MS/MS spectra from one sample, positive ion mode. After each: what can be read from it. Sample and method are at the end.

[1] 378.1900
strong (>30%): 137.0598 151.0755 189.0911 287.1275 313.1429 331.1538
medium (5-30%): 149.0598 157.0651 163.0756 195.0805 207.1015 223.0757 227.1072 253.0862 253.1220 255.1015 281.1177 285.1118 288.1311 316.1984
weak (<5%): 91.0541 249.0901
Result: Tentatively Dihydrodehydrodiconiferyl alcohol, COc1cc(C2Oc3c(OC)cc(CCCO)cc3C2CO)ccc1O or a related isomer (C20H24O6, [M+NH4]+). Retention time: 182 s.
Peaks:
  91.0541 C7H7+
  137.0598 C8H9O2+
  149.0598 C9H9O2+
  151.0755 C9H11O2+
  157.0651 C11H9O+
  163.0756 C10H11O2+
  189.0911 C12H13O2+
  195.0805 C14H11O+
  207.1015 C12H15O3+
  227.1072 C15H15O2+
  249.0901 C17H13O2+
  253.1220 C17H17O2+
  281.1177 C18H17O3+ (C2H11NO3 lost)
  285.1118 C17H17O4+ (C3H11NO2 lost)
  287.1275 C17H19O4+ (C3H9NO2 lost)
  313.1429 C19H21O4+ (CH7NO2 lost)
  331.1538 C19H23O5+ (CH5NO lost)
Structure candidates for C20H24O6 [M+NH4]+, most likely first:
  0.35 Dihydrodehydrodiconiferyl alcohol, COc1cc(C2Oc3c(OC)cc(CCCO)cc3C2CO)ccc1O
  0.06 COc1cc(C2Oc3c(OC)cc(C(O)C(C)O)cc3C2C)ccc1O
  0.59 not listed

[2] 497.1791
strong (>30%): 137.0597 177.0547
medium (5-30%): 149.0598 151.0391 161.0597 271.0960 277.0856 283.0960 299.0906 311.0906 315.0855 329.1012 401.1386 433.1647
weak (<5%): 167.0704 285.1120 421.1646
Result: C27H29O9+; most likely C27H28O9 as [M+H]+. No structure assigned. Retention time: 188 s.
Peaks:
  137.0597 C8H9O2+
  149.0598 C9H9O2+
  151.0391 C8H7O3+
  161.0597 C10H9O2+
  167.0704 C9H11O3+
  177.0547 C10H9O3+
  271.0960 C16H15O4+
  277.0856 C18H13O3+
  283.0960 C17H15O4+
  285.1120 C17H17O4+
  299.0906 C17H15O5+
  311.0906 C18H15O5+
  315.0855 C17H15O6+
  329.1012 C18H17O6+
  401.1386 C25H21O5+ (C2H8O4 lost)
  421.1646 C25H25O6+ (C2H4O3 lost)
  433.1647 C26H25O6+ (CH2O2 + H2O lost)

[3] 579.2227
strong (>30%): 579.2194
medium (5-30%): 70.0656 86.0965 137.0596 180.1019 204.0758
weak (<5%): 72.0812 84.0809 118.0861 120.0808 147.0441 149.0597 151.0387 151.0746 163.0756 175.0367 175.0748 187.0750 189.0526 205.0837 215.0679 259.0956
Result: By mass alone: 120.0808 C8H10N+, 118.0861 C5H12NO2+, 86.0965 C5H12N+, 84.0809 C5H10N+, 72.0812 C4H10N+, 70.0656 C4H8N+. Retention time: 175 s.

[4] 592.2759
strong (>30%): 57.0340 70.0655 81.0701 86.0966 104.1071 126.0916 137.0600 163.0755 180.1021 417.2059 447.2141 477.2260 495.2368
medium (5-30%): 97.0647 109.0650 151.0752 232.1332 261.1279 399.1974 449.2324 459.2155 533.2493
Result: Candidate ion formulas, none certain: C30H42NO11+ (91% of fragment height). By mass alone: 126.0916 C7H12NO+, 104.1071 C5H14NO+, 86.0966 C5H12N+, 81.0701 C6H9+, 70.0655 C4H8N+, 57.0340 C3H5O+. Retention time: 190 s.

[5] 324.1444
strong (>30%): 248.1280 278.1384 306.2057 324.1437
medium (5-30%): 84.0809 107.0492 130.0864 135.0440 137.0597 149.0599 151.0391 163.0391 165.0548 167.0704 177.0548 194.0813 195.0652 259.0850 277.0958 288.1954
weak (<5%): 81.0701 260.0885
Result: C16H22NO6+; most likely C16H21NO6 as [M+H]+. No structure assigned. Retention time: 190 s.
Peaks:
  81.0701 C6H9+
  84.0809 C5H10N+
  107.0492 C7H7O+
  130.0864 C6H12NO2+
  135.0440 C8H7O2+
  137.0597 C8H9O2+
  149.0599 C9H9O2+
  151.0391 C8H7O3+
  163.0391 C9H7O3+
  165.0548 C9H9O3+
  167.0704 C9H11O3+
  177.0548 C10H9O3+
  194.0813 C10H12NO3+
  195.0652 C10H11O4+
  248.1280 C14H18NO3+ (C2H4O3 lost)
  259.0850 C14H13NO4+•
  277.0958 C14H15NO5+•
  278.1384 C15H20NO4+ (CH2O2 lost)
  324.1437 C16H22NO6+ (precursor)

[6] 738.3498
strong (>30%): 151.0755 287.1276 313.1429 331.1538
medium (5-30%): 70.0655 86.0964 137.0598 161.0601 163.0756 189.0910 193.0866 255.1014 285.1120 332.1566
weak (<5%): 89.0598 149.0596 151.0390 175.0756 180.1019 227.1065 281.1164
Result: Tentatively Dihydrodehydrodiconiferyl alcohol, COc1cc(C2Oc3c(OC)cc(CCCO)cc3C2CO)ccc1O or a related isomer (C20H24O6, [2M+NH4]+). This ion alone may not settle the call. Retention time: 183 s.
Peaks:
  70.0655 C4H8N+
  86.0964 C5H12N+
  89.0598 C4H9O2+
  137.0598 C8H9O2+
  149.0596 C9H9O2+
  151.0390 C8H7O3+
  151.0755 C9H11O2+
  161.0601 C10H9O2+
  163.0756 C10H11O2+
  175.0756 C11H11O2+
  180.1019 C10H14NO2+
  189.0910 C12H13O2+
  193.0866 C11H13O3+
  227.1065 C15H15O2+
  255.1014 C16H15O3+
  281.1164 C18H17O3+
  285.1120 C17H17O4+
  287.1276 C17H19O4+
  313.1429 C19H21O4+
  331.1538 C19H23O5+

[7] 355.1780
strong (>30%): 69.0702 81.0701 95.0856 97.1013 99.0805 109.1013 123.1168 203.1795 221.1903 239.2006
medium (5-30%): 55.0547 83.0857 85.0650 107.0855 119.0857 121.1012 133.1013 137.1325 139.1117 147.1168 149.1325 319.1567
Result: Candidate ion formulas, none certain: C17H28N2O4P+ (100% of fragment height). Losses from the precursor: 2 H2O to 319.1567. By mass alone: 149.1325 C11H17+, 147.1168 C11H15+, 137.1325 C10H17+, 133.1013 C10H13+, 123.1168 C9H15+, 119.0857 C9H11+, 109.1013 C8H13+, 107.0855 C8H11+, 97.1013 C7H13+, 95.0856 C7H11+, 83.0857 C6H11+, 81.0701 C6H9+, 69.0702 C5H9+, 55.0547 C4H7+. Retention time: 189 s.

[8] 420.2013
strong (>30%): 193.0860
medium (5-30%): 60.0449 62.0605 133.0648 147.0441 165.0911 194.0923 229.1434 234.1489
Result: C22H30NO7+; most likely C22H26O7 as [M+NH4]+. No structure assigned. Retention time: 183 s.
Peaks:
  133.0648 C9H9O+
  147.0441 C9H7O2+
  165.0911 C10H13O2+
  193.0860 C11H13O3+
  229.1434 C12H21O4+
  234.1489 C14H20NO2+
Structure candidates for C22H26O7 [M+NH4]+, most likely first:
  0.33 C=CCc1cc(OC)c(OC(C)C(O)c2cc(OC)c3c(c2)OCO3)c(OC)c1
  0.67 not listed

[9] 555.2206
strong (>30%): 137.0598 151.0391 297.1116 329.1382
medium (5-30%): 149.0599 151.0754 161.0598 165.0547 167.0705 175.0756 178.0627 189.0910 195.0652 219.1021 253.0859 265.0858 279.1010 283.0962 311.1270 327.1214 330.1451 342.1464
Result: C30H35O10+; most likely C30H34O10 as [M+H]+. No structure assigned. Retention time: 198 s.
Peaks:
  137.0598 C8H9O2+
  149.0599 C9H9O2+
  151.0391 C8H7O3+
  151.0754 C9H11O2+
  161.0598 C10H9O2+
  165.0547 C9H9O3+
  167.0705 C9H11O3+
  175.0756 C11H11O2+
  178.0627 C10H10O3+•
  189.0910 C12H13O2+
  195.0652 C10H11O4+
  219.1021 C13H15O3+
  253.0859 C16H13O3+
  265.0858 C17H13O3+
  279.1010 C18H15O3+
  283.0962 C17H15O4+
  297.1116 C18H17O4+
  311.1270 C19H19O4+
  327.1214 C19H19O5+
  329.1382 C19H21O5+
  330.1451 C19H22O5+•
  342.1464 C20H22O5+•
Structure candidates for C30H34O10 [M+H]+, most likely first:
  0.15 COc1cc(C(=O)C(CO)Oc2ccc(C3Oc4c(OC)cc(CCCO)cc4C3CO)cc2OC)ccc1O (in silico)
  0.85 not listed

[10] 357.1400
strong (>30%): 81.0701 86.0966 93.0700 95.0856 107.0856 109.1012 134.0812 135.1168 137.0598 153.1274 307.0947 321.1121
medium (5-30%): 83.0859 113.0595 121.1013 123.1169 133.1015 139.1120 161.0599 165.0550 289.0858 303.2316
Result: By mass alone: 135.1168 C10H15+, 134.0812 C5H12NO3+, 133.1015 C10H13+, 123.1169 C9H15+, 109.1012 C8H13+, 107.0856 C8H11+, 95.0856 C7H11+, 93.0700 C7H9+, 86.0966 C5H12N+, 83.0859 C6H11+, 81.0701 C6H9+. Retention time: 197 s.

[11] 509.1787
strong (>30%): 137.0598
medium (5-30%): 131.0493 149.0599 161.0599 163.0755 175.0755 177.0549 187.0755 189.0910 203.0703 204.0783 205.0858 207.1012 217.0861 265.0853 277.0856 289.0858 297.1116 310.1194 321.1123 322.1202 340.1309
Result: Likely calcium adduct ion: CaC16H39NO12S+. Retention time: 177 s.

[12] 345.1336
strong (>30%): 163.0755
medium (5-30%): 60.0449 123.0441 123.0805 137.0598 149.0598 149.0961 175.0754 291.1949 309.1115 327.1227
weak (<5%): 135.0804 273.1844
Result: C19H21O6+; most likely C19H20O6 as [M+H]+. No structure assigned. Retention time: 191 s.
Peaks:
  123.0441 C7H7O2+
  123.0805 C8H11O+
  135.0804 C9H11O+
  137.0598 C8H9O2+
  149.0598 C9H9O2+
  149.0961 C10H13O+
  163.0755 C10H11O2+
  175.0754 C11H11O2+
  309.1115 C19H17O4+ (2 H2O lost)
  327.1227 C19H19O5+ (H2O lost)

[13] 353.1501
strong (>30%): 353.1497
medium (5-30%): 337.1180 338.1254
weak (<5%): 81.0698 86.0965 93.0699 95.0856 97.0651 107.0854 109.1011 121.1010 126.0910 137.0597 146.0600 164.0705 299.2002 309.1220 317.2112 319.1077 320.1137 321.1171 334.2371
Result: C20H21N2O4+; most likely C20H20N2O4 as [M+H]+. No structure assigned. Retention time: 174 s.
Peaks:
  81.0698 C6H9+
  86.0965 C5H12N+
  93.0699 C7H9+
  95.0856 C7H11+
  97.0651 C6H9O+
  107.0854 C8H11+
  109.1011 C8H13+
  126.0910 C7H12NO+
  137.0597 C8H9O2+
  146.0600 C9H8NO+
  164.0705 C9H10NO2+
  309.1220 C18H17N2O3+ (C2H4O lost)
  319.1077 C19H15N2O3+ (CH6O lost)
  337.1180 C19H17N2O4+ (CH4 lost)
  338.1254 C19H18N2O4+•
  353.1497 C20H21N2O4+ (precursor)
Structure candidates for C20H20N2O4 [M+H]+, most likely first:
  0.46 leniquinsin, COc1ccc(C=Nc2ccnc3cc(OC)c(OC)cc23)cc1OC
  0.54 not listed

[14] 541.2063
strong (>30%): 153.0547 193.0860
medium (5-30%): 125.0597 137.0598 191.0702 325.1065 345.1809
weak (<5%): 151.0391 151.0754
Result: Ion formula probably C29H33O10+. Retention time: 176 s.
Peaks:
  125.0597 C7H9O2+
  137.0598 C8H9O2+
  151.0391 C8H7O3+
  151.0754 C9H11O2+
  153.0547 C8H9O3+
  191.0702 C11H11O3+
  193.0860 C11H13O3+
  325.1065 C19H17O5+

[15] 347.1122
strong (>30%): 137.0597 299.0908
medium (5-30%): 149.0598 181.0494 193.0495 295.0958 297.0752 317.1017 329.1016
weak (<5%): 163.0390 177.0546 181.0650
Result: [M+H]+ of C18H18O7; best candidate, uncertain: COc1cc(C2Oc3c(OC)cc(C(=O)O)cc3C2CO)ccc1O. Retention time: 173 s.
Peaks:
  137.0597 C8H9O2+
  149.0598 C9H9O2+
  163.0390 C9H7O3+
  177.0546 C10H9O3+
  181.0494 C9H9O4+
  181.0650 C13H9O+
  193.0495 C10H9O4+
  297.0752 C17H13O5+ (CH6O2 lost)
  299.0908 C17H15O5+ (CH4O2 lost)
  317.1017 C17H17O6+ (CH2O lost)
  329.1016 C18H17O6+ (H2O lost)
Structure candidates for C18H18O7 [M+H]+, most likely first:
  0.52 COc1cc(C2Oc3c(OC)cc(C(=O)O)cc3C2CO)ccc1O
  0.48 not listed

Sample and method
Organism: Homo sapiens
Mass spectrometer: Q Exactive
Preparation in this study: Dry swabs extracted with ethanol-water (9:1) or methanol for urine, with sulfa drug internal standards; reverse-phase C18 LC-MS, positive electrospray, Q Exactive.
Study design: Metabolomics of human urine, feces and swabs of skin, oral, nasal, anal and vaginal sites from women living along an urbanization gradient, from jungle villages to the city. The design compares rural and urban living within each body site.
Sample: clinical group: healthy; extract: ethanol-water (9:1); material: feces; method: C18 positive ESI, Q Exactive
Project: Amerindians UrbanizationGradient
MassIVE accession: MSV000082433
